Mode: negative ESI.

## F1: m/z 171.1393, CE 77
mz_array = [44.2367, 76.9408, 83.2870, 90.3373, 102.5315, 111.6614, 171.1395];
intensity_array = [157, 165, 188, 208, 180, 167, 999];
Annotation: Ion formula C10H19O2-; adduct and structure open. A better scan would help confirm this. The spectrum may be mixed. tR 15 s.

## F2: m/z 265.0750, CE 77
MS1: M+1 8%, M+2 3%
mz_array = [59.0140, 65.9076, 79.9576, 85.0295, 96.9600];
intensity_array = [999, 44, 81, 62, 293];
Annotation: Ion formula C10H17O6S-; adduct and structure open. A better scan would help confirm this. tR 16 s.
Peaks:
96.9600 HO4S- (loss of C10H16O2)
85.0295 C4H5O2- (loss of C6H12O4S)
59.0140 C2H3O2-

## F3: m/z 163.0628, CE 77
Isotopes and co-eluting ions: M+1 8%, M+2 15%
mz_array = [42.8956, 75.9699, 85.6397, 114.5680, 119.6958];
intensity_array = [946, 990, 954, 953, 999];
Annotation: Ion formula C7H7N4O-; adduct and structure open. A better scan would help confirm this. Much of the strong signal is not assigned to this ion. tR 16 s.

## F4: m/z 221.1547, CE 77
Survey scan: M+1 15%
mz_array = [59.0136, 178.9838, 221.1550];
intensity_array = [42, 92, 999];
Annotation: Ion formula probably C14H21O2-. Possibly formed in the source. tR 16 s.

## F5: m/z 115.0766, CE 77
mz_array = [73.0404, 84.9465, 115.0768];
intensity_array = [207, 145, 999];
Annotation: Ion formula C6H11O2-; adduct and structure open. A better scan would help confirm this. The spectrum may be mixed. tR 16 s.

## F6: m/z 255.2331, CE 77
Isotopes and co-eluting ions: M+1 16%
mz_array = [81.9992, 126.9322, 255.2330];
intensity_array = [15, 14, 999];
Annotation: Ion formula probably C16H31O2-. A better scan would help confirm this. tR 17 s.

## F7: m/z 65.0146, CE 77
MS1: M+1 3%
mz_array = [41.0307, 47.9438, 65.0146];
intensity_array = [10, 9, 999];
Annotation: Ion formula C3HN2-; adduct and structure open. A better scan would help confirm this. tR 17 s.

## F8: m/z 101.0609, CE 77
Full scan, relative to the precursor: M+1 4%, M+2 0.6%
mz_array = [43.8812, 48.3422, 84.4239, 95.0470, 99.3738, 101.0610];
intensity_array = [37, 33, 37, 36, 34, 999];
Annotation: Ion formula C5H9O2-; adduct and structure open. A better scan would help confirm this. tR 17 s.

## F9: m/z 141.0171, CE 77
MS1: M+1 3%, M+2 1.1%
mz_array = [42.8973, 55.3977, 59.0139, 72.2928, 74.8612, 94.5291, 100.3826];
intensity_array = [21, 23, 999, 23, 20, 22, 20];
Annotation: Likely salt cluster ion: C4H6O4Na-. A better scan would help confirm this. tR 17 s.

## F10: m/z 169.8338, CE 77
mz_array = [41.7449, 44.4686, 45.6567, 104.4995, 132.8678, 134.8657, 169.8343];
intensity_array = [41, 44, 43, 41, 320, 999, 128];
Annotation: Reads as inorganic or metal-containing ion. A better scan would help confirm this. tR 17 s.

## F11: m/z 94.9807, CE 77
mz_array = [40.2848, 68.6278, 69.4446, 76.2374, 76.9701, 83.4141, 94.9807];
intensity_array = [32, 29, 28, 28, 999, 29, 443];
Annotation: Ion CH3O3S-, likely [M-H]- of CH4O3S; structure open. A better scan would help confirm this. tR 18 s.
Candidates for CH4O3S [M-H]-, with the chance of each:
Methanesulfonic acid, CS(=O)(=O)O 29%
C=S(=O)(O)O 5%
hydroxymethanesulfinic acid, O=S(O)CO 3%
other 63%
Peaks:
94.9807 CH3O3S- (precursor)
76.9701 CHO2S- (loss of H2O)

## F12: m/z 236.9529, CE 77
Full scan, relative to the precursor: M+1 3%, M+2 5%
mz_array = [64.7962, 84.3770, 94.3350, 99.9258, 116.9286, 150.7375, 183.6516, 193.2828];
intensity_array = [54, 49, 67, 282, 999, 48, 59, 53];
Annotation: Reads as inorganic or metal-containing ion. A better scan would help confirm this. tR 18 s.

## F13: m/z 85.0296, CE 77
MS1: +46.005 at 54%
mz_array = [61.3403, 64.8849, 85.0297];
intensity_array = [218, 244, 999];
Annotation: Ion formula C4H5O2-; adduct and structure open. A better scan would help confirm this. tR 19 s.

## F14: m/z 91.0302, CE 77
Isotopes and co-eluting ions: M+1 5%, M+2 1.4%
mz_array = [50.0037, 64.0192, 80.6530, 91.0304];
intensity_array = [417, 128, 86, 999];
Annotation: Ion C5H3N2-, likely [M-H]- of C5H4N2; structure open. tR 19 s.
Candidates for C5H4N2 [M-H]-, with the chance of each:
Pyrrole-2-carbonitrile, N#Cc1ccc[nH]1 11%
1H-pyrrole-3-carbonitrile, N#Cc1cc[nH]c1 7%
pent-2-enedinitrile, N#CC=CCC#N 3%
other 79%
Peaks:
91.0304 C5H3N2- (precursor)
64.0192 C4H2N- (loss of HCN)
50.0037 C3N- (loss of C2H3N)

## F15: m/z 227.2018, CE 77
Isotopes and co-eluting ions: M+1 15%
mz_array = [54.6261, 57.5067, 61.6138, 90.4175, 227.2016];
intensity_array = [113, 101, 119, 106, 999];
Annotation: Ion formula C14H27O2-; adduct and structure open. A better scan would help confirm this. tR 19 s.

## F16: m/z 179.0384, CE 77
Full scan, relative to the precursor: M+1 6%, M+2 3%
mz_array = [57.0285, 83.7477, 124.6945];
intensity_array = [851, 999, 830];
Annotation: Ion formula probably C6H11O4S-. A better scan would help confirm this. Much of the strong signal is not assigned to this ion. tR 19 s.

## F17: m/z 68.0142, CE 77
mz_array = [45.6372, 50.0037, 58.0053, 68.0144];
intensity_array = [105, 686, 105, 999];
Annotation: Ion C3H2NO-, likely [M-H]- of C3H3NO; structure open. A better scan would help confirm this. tR 19 s.
Peaks:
68.0144 C3H2NO- (precursor)
50.0037 C3N- (loss of H2O)

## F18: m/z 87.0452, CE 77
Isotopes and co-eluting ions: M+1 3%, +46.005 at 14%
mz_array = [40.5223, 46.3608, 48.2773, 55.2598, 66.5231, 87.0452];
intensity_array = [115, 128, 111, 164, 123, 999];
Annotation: Ion formula probably C4H7O2-. A better scan would help confirm this. tR 19 s.

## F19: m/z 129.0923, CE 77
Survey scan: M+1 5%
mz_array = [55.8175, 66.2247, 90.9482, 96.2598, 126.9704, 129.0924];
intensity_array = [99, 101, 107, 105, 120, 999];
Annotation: Ion formula C7H13O2-; adduct and structure open. A better scan would help confirm this. tR 20 s.

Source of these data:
Acquired on: Thermo Orbitrap Exploris 240
Run type: pooled QC
Run details: material: Bacterial cells
Study: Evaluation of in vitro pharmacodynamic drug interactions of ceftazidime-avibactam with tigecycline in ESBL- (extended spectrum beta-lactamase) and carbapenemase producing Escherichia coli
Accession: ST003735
